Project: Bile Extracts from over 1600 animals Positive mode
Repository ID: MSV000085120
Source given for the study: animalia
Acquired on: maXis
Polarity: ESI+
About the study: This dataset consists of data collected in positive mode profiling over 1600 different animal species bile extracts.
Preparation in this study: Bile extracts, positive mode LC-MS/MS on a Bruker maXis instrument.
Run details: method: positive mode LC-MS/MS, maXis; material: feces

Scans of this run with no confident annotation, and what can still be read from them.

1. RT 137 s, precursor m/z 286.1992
96.080, 16.94 C6H10N+; 110.092, 13.29; 114.086, 10.40; 119.083, 10.13; 128.106, 86.62 C7H14NO+; 129.107, 11.91; 138.051, 10.88; 157.089, 10.19; 164.078, 7.85; 175.108, 9.78; 179.066, 11.64; 210.145, 7.99; 220.172, 26.03; 238.179, 100.00 C14H24NO2+ (CH4O2 lost); 239.181, 19.08; 240.100, 7.85; 252.199, 13.22; 256.193, 65.48; 268.192, 15.64 C15H26NO3+ (H2O lost); 269.190, 8.95; 270.198, 11.64; 286.201, 75.39 C15H28NO4+ precursor
Best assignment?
Ion formula probably C15H28NO4+.

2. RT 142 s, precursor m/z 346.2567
137.121, 8.09; 146.060, 9.22 C9H8NO+; 180.174, 7.95 C12H22N+; 189.027, 7.95; 210.183, 7.42 C13H24NO+; 214.178, 7.72 C12H24NO2+; 276.236, 7.42; 290.207, 7.35; 292.189, 14.17; 292.228, 47.07 C18H30NO2+ (3 H2O lost); 293.242, 9.75; 294.236, 25.85; 310.235, 60.64 C18H32NO3+ (2 H2O lost); 311.230, 10.19; 312.249, 26.76; 326.182, 9.07; 326.234, 15.52; 328.248, 78.17 C18H34NO4+ (H2O lost); 329.258, 10.87; 330.267, 16.27; 344.251, 19.26; 346.258, 100.00 C18H36NO5+ precursor
Which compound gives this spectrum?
Ion formula probably C18H36NO5+.
Chance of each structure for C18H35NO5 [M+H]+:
  14% Broussonetine C, O=C(CCCO)CCCCCCCCCC1NC(CO)C(O)C1O
  7% Broussonetine D, O=C(CCCCO)CCCCCCCCC1NC(CO)C(O)C1O
  79% something else

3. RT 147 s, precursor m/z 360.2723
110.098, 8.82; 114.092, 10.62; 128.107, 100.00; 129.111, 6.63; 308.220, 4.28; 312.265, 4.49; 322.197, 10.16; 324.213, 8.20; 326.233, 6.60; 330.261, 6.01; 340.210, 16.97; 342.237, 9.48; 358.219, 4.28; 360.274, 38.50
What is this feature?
Formula candidates: C19H38NO5+ 0.36. Fragments with one fitting formula: 110.098 C7H12N+.

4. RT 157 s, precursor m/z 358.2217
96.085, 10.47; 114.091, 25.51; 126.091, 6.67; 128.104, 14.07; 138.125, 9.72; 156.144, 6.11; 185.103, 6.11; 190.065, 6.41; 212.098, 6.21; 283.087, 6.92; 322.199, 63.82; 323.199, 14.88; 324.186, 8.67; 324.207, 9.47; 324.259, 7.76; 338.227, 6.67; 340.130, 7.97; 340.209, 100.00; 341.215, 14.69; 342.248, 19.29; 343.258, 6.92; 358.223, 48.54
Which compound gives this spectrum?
Formula candidates: C18H32NO6+ 0.79. If right, neutral C18H31NO6, [M+H]+. Under C18H32NO6+: fragment formulas: 340.209 C18H30NO5+, 322.199 C18H28NO4+, 126.091 C7H12NO+, 114.091 C6H12NO+. Precursor loses 2 H2O to 322.199.

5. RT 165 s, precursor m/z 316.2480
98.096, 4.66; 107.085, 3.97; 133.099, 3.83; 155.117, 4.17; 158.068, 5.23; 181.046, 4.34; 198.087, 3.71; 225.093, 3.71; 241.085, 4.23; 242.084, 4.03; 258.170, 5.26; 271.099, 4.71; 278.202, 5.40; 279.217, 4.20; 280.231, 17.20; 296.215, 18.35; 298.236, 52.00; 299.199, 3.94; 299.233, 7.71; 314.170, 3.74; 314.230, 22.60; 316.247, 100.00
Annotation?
Ion formula probably C17H34NO4+.

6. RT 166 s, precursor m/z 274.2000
107.051, 6.73; 107.085, 4.53 C8H11+; 108.058, 5.40; 119.088, 4.88; 123.083, 4.42; 126.089, 8.11 C7H12NO+; 133.095, 5.69; 147.124, 4.33; 185.067, 4.21; 194.154, 12.27 C12H20NO+ (C2H8O3 lost); 212.125, 5.11; 212.159, 11.49; 220.173, 10.74; 226.068, 5.63; 238.179, 47.02 C14H24NO2+ (2 H2O lost); 239.182, 6.99; 256.191, 100.00 C14H26NO3+ (H2O lost); 257.195, 17.53; 274.198, 70.26 C14H28NO4+ precursor
Annotation?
Likely formula C14H27NO4 ([M+H]+, ion C14H28NO4+).

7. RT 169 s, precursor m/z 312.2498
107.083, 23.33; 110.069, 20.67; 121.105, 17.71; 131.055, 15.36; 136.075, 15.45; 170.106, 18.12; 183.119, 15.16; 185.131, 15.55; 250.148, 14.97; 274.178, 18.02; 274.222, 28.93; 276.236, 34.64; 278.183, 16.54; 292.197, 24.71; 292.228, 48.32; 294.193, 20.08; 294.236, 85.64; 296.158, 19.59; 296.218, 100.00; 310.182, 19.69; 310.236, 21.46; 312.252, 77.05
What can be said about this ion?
Ion formula probably C18H34NO3+. The call may need more than this one scan. Some main peaks are unassigned, so the spectrum may be mixed.

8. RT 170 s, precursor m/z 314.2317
95.088, 6.73; 103.056, 6.25 C8H7+; 109.100, 4.88 C8H13+; 131.086, 6.54 C10H11+; 135.101, 6.32 C6H15O3+; 145.104, 5.69; 147.119, 6.99; 159.111, 10.21; 169.099, 5.80; 260.201, 6.76 C17H26NO+ (3 H2O lost); 276.228, 7.91; 278.209, 27.25 C17H28NO2+ (2 H2O lost); 280.197, 6.25; 280.230, 5.36; 294.238, 22.18; 295.244, 9.69; 296.144, 6.43; 296.220, 83.94 C17H30NO3+ (H2O lost); 297.223, 15.01; 298.239, 15.64; 312.250, 19.78; 314.230, 100.00 C17H32NO4+ precursor
Which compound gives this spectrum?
Ion formula probably C17H32NO4+.

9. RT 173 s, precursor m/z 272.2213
236.198, 8.27 C15H26NO+ (2 H2O lost); 254.211, 73.44 C15H28NO2+ (H2O lost); 255.212, 12.73; 272.221, 100.00 C15H30NO3+ precursor
Annotation?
Tentatively COC(=O)CCCCCCCC1CCC(O)C(C)N1 (C15H29NO3, [M+H]+).
Chance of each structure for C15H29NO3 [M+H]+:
  50% COC(=O)CCCCCCCC1CCC(O)C(C)N1
  50% something else

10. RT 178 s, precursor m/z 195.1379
95.051, 10.66; 105.070, 100.00 C8H9+ (C4H10O2 lost); 106.074, 8.65; 107.050, 10.41 C7H7O+ (C5H12O lost); 107.087, 39.53; 109.064, 10.35 C7H9O+ (C5H10O lost); 109.105, 7.90; 121.064, 10.29 C8H9O+ (C4H10O lost); 131.082, 19.89; 132.091, 6.34; 133.073, 6.96; 133.102, 88.96 C10H13+ (C2H6O2 lost); 134.105, 16.13; 135.046, 17.63; 135.114, 78.22; 136.119, 8.15; 147.121, 11.48; 149.093, 12.87; 161.098, 12.23; 177.126, 7.28 C12H17O+ (H2O lost); 178.045, 7.90; 179.105, 20.14 C11H15O2+ (CH4 lost)
Best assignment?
Likely formula C12H18O2 ([M+H]+, ion C12H19O2+).
Chance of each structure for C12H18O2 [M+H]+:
  25% C=C(C)C1CC=C(C)C(OC(C)=O)C1
  9% Myrtenyl acetate, CC(=O)OCC1=CCC2CC1C2(C)C
  66% something else

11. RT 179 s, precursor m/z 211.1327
95.048, 19.41 C6H7O+; 103.055, 15.26 C8H7+; 105.069, 77.39 C8H9+; 107.045, 15.81; 107.087, 65.58 C8H11+; 109.066, 62.89 C7H9O+; 109.105, 19.57; 117.072, 31.37; 119.086, 32.01 C9H11+ (C3H8O3 lost); 121.103, 15.42 C9H13+ (C3H6O3 lost); 124.075, 16.11; 131.086, 32.01 C10H11+ (C2H8O3 lost); 133.101, 100.00 C10H13+ (C2H6O3 lost); 134.105, 25.44; 135.118, 75.05 C10H15+ (C2H4O3 lost); 140.051, 19.87; 147.118, 16.43 C11H15+ (CH2O2 + H2O lost); 149.102, 23.24; 151.112, 53.47 C10H15O+ (C2H4O2 lost); 155.066, 17.21; 185.072, 44.60; 209.105, 23.24
What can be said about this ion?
Likely formula C12H18O3 ([M+H]+, ion C12H19O3+).
Chance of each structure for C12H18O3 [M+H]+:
  27% Jasmonic acid, CCC=CCC1C(=O)CCC1CC(=O)O
  3% Botryosphaerinone, CCC=CCC1CC(=O)CC1CC(=O)O
  3% CC1(C)C2CC3CC(=O)OCC3(C2)C1O
  67% something else

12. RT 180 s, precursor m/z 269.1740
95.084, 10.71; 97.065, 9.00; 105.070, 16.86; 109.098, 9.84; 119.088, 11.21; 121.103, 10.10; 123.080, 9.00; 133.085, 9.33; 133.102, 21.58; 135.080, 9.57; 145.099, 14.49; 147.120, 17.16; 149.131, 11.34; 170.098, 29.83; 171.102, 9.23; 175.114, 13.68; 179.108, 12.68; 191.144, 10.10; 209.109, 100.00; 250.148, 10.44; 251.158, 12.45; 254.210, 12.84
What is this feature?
Ion formula probably C15H25O4+. Some main peaks are unassigned, so the spectrum may be mixed.

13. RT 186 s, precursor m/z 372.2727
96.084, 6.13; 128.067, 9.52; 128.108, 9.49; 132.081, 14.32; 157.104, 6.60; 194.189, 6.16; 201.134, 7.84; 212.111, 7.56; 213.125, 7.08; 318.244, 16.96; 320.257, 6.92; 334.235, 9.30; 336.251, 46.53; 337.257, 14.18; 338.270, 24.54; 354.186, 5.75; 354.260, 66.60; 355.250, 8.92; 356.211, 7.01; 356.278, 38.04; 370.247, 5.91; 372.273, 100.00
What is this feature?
Ion formula probably C20H38NO5+.

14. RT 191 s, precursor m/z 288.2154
95.053, 2.94; 100.083, 2.43; 107.088, 2.66; 110.095, 2.96 C7H12N+; 114.093, 8.82; 119.085, 5.56 C9H11+; 123.078, 2.62; 128.106, 26.76 C7H14NO+; 133.102, 5.26 C10H13+; 135.118, 2.69 C10H15+; 145.094, 2.86; 163.115, 3.03; 182.151, 2.60; 188.147, 2.79; 198.153, 2.39; 228.109, 3.03; 229.038, 2.39; 243.146, 4.11; 252.190, 8.20; 253.202, 2.69; 270.207, 11.66 C15H28NO3+ (H2O lost); 288.215, 100.00 C15H30NO4+ precursor
What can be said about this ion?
Ion formula probably C15H30NO4+.

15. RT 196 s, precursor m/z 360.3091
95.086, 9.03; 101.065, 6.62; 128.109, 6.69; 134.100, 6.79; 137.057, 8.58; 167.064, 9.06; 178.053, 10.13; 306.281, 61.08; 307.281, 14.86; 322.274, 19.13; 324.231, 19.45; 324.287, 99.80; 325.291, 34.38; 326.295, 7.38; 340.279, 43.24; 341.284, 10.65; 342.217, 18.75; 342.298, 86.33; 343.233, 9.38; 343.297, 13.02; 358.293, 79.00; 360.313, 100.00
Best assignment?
Formula candidates: C20H42NO4+ 0.91. If right, neutral C20H41NO4, [M+H]+. Under C20H42NO4+: main product ions: 342.298 C20H40NO3+, 324.287 C20H38NO2+, 306.281 C20H36NO+, 95.086 C7H11+. Precursor loses H2O to 342.298, 2 H2O to 324.287, 3 H2O to 306.281.
